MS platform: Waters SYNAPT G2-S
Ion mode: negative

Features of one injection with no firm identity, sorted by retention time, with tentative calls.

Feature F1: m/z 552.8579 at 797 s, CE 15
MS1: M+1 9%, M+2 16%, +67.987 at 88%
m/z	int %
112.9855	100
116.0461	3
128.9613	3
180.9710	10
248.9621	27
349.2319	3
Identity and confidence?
Reads as inorganic or metal-containing ion.

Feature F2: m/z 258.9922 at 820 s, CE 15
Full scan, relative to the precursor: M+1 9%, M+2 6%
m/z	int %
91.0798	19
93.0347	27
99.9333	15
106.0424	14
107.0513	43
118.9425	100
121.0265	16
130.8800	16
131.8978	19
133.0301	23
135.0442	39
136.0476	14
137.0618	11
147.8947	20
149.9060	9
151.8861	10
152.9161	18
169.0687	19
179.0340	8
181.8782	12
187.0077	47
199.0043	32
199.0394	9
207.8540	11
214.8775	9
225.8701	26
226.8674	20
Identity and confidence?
Ion formula probably C9H7O7S-. Much of the strong signal is not assigned to this ion.

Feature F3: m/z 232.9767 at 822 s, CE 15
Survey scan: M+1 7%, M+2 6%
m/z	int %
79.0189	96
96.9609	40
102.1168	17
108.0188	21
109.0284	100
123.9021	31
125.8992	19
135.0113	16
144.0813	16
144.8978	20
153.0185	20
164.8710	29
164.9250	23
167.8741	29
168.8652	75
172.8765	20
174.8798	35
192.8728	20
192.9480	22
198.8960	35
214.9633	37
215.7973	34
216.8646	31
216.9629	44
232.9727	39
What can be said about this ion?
Losses from the precursor: SO3 to 153.0185. No formula scored well. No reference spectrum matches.

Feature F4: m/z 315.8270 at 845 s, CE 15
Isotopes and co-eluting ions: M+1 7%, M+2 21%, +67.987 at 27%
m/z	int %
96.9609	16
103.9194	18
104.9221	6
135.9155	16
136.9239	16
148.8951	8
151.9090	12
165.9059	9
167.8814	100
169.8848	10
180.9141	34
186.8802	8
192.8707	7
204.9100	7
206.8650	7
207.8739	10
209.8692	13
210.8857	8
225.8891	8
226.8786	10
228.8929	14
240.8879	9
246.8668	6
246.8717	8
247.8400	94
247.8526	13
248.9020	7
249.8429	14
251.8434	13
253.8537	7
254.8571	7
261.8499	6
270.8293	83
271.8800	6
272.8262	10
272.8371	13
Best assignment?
Reads as inorganic or metal-containing ion. A better scan would help confirm this.
